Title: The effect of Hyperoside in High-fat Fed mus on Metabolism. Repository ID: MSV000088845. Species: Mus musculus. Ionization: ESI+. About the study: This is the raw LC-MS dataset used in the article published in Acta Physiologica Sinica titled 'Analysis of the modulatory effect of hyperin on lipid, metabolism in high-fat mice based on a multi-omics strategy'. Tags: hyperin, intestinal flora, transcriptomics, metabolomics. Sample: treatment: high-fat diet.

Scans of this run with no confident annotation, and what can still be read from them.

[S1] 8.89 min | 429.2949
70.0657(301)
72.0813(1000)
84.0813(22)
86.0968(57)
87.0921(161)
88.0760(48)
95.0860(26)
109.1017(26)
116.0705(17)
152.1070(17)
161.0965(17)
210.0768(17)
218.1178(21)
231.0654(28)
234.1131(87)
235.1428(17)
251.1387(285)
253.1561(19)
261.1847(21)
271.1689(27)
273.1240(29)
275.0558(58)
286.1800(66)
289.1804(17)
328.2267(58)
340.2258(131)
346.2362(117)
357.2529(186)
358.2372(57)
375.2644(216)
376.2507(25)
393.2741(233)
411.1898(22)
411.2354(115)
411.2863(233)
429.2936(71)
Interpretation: Likely formula C22H40N2O6 ([M+H]+, ion C22H41N2O6+).
Peak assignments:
  70.0657 C4H8N+
  72.0813 C4H10N+
  86.0968 C5H12N+
  87.0921 C4H11N2+
  88.0760 C4H10NO+
  234.1131 C13H16NO3+ (loss of C9H25NO3)
  328.2267 C21H30NO2+ (loss of CH11NO4)
  357.2529 C22H33N2O2+ (loss of H8O4)
  358.2372 C22H32NO3+ (loss of H9NO3)
  375.2644 C22H35N2O3+ (loss of 3 H2O)
  393.2741 C22H37N2O4+ (loss of 2 H2O)
  411.2863 C22H39N2O5+ (loss of H2O)
  429.2936 C22H41N2O6+ precursor

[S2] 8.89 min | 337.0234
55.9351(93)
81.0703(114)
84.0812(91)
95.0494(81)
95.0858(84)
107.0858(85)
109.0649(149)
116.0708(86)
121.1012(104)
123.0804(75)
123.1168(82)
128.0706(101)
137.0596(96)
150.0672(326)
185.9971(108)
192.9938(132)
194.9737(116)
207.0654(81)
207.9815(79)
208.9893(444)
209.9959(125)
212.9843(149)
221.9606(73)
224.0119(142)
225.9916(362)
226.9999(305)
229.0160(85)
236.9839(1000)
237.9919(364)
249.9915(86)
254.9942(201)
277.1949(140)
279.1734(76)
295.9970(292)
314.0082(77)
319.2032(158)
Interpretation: Small ions: 128.0706 C6H10NO2+, 123.1168 C9H15+, 123.0804 C8H11O+, 121.1012 C9H13+, 116.0708 C5H10NO2+, 109.0649 C7H9O+, 107.0858 C8H11+, 95.0858 C7H11+, 95.0494 C6H7O+, 84.0812 C5H10N+, 81.0703 C6H9+.

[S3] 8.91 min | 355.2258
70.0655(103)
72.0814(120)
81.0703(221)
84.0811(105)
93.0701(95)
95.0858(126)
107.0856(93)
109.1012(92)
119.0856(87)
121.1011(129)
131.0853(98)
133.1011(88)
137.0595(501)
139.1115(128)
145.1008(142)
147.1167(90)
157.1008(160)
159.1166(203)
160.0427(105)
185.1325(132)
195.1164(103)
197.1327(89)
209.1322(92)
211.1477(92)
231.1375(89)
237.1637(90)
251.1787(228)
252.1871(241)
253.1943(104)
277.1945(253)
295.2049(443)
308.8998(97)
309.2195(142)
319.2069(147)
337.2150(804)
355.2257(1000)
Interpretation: Losses from the precursor: H2O to 337.2150, C2H4O2 to 295.2049. Small ions: 159.1166 C12H15+, 157.1008 C12H13+, 147.1167 C11H15+, 145.1008 C11H13+, 139.1115 C9H15O+, 133.1011 C10H13+, 131.0853 C10H11+, 121.1011 C9H13+, 119.0856 C9H11+, 109.1012 C8H13+, 107.0856 C8H11+, 95.0858 C7H11+, 93.0701 C7H9+, 84.0811 C5H10N+, 81.0703 C6H9+, 70.0655 C4H8N+.

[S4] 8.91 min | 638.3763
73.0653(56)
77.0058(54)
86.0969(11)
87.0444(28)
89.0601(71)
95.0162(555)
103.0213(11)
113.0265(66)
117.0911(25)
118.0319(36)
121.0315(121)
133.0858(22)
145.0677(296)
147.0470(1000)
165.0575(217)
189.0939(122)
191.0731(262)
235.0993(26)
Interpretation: Small ions: 89.0601 C4H9O2+, 73.0653 C4H9O+.

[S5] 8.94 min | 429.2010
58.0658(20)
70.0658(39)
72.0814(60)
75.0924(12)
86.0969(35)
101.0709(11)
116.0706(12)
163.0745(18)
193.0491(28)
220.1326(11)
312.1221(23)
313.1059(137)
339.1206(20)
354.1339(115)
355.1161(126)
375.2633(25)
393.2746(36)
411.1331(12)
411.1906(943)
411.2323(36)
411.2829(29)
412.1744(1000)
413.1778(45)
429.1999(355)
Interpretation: Best ion formula, uncertain: C23H29N2O6+.
Peak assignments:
  72.0814 C4H10N+
  354.1339 C20H20NO5+ (loss of C3H9NO)
  411.1906 C23H27N2O5+ (loss of H2O)
  412.1744 C23H26NO6+ (loss of NH3)
  429.1999 C23H29N2O6+ precursor

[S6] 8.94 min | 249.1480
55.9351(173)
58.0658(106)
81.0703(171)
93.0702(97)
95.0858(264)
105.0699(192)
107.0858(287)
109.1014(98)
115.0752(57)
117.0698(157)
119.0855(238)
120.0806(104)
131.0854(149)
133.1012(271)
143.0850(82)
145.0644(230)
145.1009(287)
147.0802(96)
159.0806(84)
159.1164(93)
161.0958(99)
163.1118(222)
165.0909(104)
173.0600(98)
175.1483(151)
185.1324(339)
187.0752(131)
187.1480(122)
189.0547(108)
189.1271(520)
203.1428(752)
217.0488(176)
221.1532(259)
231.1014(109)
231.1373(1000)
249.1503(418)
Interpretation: Losses from the precursor: H2O to 231.1373, CH2O2 to 203.1428, C2H4O2 to 189.1271, CH2O2 + H2O to 185.1324. Small ions: 163.1118 C11H15O+, 161.0958 C11H13O+, 159.1164 C12H15+, 145.1009 C11H13+, 145.0644 C10H9O+, 133.1012 C10H13+, 131.0854 C10H11+, 119.0855 C9H11+, 117.0698 C9H9+, 115.0752 C6H11O2+, 109.1014 C8H13+, 107.0858 C8H11+, 105.0699 C8H9+, 95.0858 C7H11+, 93.0702 C7H9+, 81.0703 C6H9+.

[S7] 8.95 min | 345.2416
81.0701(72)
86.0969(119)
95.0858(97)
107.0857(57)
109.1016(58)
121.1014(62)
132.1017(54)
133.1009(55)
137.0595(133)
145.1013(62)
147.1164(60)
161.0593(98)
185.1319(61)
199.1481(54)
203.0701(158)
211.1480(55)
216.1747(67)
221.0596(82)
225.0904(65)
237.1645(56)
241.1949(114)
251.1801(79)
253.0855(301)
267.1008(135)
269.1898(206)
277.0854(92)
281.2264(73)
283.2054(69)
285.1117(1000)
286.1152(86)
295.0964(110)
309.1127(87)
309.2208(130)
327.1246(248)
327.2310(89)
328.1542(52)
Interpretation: Losses from the precursor: 2 H2O to 309.2208. Small ions: 147.1164 C11H15+, 145.1013 C11H13+, 133.1009 C10H13+, 132.1017 C6H14NO2+, 121.1014 C9H13+, 109.1016 C8H13+, 107.0857 C8H11+, 95.0858 C7H11+, 81.0701 C6H9+.

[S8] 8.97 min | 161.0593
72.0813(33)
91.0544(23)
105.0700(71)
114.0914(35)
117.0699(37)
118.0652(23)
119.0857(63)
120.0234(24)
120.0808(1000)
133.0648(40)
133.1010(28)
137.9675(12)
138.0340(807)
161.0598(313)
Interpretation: Small ions: 105.0700 C8H9+.

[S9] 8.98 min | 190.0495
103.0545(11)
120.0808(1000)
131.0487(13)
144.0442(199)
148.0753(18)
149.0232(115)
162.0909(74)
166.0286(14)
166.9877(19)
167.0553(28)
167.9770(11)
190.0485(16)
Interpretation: Ion formula C10H8NO3+; adduct and structure open. This ion alone may not settle the call. Much of the strong signal is not assigned to this ion.

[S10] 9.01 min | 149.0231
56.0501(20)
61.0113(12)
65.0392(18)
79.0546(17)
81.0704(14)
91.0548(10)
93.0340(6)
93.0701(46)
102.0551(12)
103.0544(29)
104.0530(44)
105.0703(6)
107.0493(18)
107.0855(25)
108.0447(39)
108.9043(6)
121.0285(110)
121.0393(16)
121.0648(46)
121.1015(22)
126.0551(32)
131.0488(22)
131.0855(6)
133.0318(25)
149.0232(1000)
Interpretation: Ion formula C8H5O3+; adduct and structure open.

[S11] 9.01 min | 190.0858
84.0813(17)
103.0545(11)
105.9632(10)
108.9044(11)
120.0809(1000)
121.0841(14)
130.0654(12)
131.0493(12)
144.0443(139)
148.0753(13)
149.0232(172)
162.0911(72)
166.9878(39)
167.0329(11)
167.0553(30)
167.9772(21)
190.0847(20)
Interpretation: Best ion formula, uncertain: C11H12NO2+.
Peak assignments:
  120.0809 C8H10N+ (loss of C3H2O2)
  144.0443 C9H6NO+ (loss of C2H6O)
  162.0911 C10H12NO+ (loss of CO)
  190.0847 C11H12NO2+ precursor
Structure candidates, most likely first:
  N-acetylphenylalanine, CC(=O)NC(Cc1ccccc1)C(=O)O as [M+H-H2O]+, p=11%
  4-benzyl-2-methyl-4H-1,3-oxazol-5-one, CC1=NC(Cc2ccccc2)C(=O)O1 as [M+H]+, p=4%
  not listed, p=85%

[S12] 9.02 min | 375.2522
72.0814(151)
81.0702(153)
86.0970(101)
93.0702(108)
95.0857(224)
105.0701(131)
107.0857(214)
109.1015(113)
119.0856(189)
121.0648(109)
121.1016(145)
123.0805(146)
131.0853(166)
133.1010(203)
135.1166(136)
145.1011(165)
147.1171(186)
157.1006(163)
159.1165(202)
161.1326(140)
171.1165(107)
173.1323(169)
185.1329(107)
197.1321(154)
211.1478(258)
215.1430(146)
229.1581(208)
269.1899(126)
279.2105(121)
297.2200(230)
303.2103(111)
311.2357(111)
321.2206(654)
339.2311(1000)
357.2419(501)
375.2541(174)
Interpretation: Losses from the precursor: H2O to 357.2419, 2 H2O to 339.2311, 3 H2O to 321.2206. Small ions: 173.1323 C13H17+, 171.1165 C13H15+, 161.1326 C12H17+, 159.1165 C12H15+, 147.1171 C11H15+, 145.1011 C11H13+, 135.1166 C10H15+, 133.1010 C10H13+, 131.0853 C10H11+, 123.0805 C8H11O+, 121.1016 C9H13+, 121.0648 C8H9O+, 119.0856 C9H11+, 109.1015 C8H13+, 107.0857 C8H11+, 105.0701 C8H9+, 95.0857 C7H11+, 93.0702 C7H9+, 81.0702 C6H9+.

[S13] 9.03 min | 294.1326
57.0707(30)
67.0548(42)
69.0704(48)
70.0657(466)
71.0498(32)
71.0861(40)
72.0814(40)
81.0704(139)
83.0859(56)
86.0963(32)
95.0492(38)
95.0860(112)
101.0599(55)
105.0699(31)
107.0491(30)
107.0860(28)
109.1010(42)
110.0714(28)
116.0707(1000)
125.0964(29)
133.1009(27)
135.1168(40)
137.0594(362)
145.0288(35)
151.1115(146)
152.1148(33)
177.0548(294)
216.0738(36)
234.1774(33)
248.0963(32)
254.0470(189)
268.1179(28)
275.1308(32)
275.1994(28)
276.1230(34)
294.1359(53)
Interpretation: Likely formula C15H19NO5 ([M+H]+, ion C15H20NO5+). Class: Carboxylic acids and derivatives.
Peak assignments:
  67.0548 C5H7+
  69.0704 C5H9+
  70.0657 C4H8N+
  71.0861 C5H11+
  81.0704 C6H9+
  83.0859 C6H11+
  95.0860 C7H11+ (loss of C8H9NO5)
  101.0599 C5H9O2+ (loss of C10H11NO3)
  109.1010 C8H13+ (loss of C7H7NO5)
  116.0707 C5H10NO2+ (loss of C10H10O3)
  135.1168 C10H15+ (loss of C5H5NO5)
  137.0594 C8H9O2+ (loss of C7H11NO3)
  151.1115 C10H15O+ (loss of C5H5NO4)
  177.0548 C10H9O3+ (loss of C5H11NO2)
  294.1359 C15H20NO5+ precursor
Structure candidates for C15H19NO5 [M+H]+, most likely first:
  COc1cc(CCC(=O)N2CCCC2C(=O)O)ccc1O (in silico), p=15%
  COc1ccc(CCC(=O)N2CCCC2C(=O)O)cc1O (in silico), p=3%
  not listed, p=82%

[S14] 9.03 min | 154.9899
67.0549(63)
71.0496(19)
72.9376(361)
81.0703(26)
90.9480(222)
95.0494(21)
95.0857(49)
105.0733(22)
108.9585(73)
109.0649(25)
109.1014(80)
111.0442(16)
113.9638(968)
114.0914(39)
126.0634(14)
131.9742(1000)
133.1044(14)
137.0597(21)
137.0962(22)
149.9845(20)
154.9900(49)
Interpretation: Likely inorganic or metal-containing ion.

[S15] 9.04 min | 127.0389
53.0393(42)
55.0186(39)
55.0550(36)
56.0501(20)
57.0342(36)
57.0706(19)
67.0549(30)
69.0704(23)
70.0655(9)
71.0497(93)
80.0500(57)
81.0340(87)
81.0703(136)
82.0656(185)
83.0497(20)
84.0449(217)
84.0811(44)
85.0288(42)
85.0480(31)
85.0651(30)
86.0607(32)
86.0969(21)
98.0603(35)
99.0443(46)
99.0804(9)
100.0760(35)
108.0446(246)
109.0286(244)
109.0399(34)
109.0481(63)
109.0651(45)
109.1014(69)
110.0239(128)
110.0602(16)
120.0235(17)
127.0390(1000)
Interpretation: Losses from the precursor: H2O to 109.0286, CO to 99.0443, C2H2O to 85.0288, CH2O2 to 81.0340. Small ions: 109.0286 C6H5O2+, 99.0443 C5H7O2+, 85.0288 C4H5O2+.

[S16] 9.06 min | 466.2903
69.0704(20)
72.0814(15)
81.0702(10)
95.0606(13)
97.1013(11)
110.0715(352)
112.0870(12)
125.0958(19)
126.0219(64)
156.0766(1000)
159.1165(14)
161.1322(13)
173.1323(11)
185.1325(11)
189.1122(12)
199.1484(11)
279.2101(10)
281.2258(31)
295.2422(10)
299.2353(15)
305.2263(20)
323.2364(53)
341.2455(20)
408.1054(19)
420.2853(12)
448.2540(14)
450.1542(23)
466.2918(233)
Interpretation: Best ion formula, uncertain: C24H40N3O6+.
Peak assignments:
  110.0715 C5H8N3+
  156.0766 C6H10N3O2+
  323.2364 C23H31O+ (loss of CH9N3O5)
  466.2918 C24H40N3O6+ precursor
